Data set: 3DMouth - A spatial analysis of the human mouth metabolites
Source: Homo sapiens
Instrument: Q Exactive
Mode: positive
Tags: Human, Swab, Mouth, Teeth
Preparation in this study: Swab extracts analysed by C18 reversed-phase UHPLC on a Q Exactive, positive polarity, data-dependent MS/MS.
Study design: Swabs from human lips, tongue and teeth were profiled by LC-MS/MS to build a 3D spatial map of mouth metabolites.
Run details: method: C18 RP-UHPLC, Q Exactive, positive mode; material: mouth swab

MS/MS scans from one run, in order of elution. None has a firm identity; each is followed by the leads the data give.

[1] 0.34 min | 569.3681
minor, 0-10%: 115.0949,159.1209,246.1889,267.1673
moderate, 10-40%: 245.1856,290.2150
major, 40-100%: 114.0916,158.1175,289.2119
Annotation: No annotation.

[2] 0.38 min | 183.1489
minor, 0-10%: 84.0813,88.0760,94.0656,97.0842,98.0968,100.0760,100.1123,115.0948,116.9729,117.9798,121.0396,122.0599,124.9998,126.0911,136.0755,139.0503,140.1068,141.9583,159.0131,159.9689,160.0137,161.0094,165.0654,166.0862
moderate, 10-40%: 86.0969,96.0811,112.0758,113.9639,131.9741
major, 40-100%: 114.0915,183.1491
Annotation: Likely formula C10H18N2O ([M+H]+, ion C10H19N2O+).
Fragment ions: 84.0813 C5H10N+ | 86.0969 C5H12N+ | 96.0811 C6H10N+ | 98.0968 C6H12N+ | 100.0760 C5H10NO+ | 112.0758 C6H10NO+ | 114.0915 C6H12NO+ | 126.0911 C7H12NO+ | 140.1068 C8H14NO+ | 183.1491 precursor

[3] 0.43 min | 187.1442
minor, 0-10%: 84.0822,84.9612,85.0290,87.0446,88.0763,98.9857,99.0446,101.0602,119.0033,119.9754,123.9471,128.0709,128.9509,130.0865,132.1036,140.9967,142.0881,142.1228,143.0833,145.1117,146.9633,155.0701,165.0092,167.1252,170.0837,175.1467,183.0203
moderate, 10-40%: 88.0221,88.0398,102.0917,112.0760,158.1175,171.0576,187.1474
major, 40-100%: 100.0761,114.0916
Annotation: Likely formula C9H18N2O2 ([M+H]+, ion C9H19N2O2+).
Fragment ions: 84.0822 C5H10N+ | 85.0290 C4H5O2+ | 87.0446 C4H7O2+ | 88.0398 C3H6NO2+ | 88.0763 C4H10NO+ | 99.0446 C5H7O2+ | 100.0761 C5H10NO+ | 101.0602 C5H9O2+ | 102.0917 C5H12NO+ | 112.0760 C6H10NO+ | 114.0916 C6H12NO+ | 128.0709 C6H10NO2+ | 130.0865 C6H12NO2+ | 132.1036 C6H14NO2+ | 142.1228 C8H16NO+ | 143.0833 C6H11N2O2+ | 158.1175 C8H16NO2+
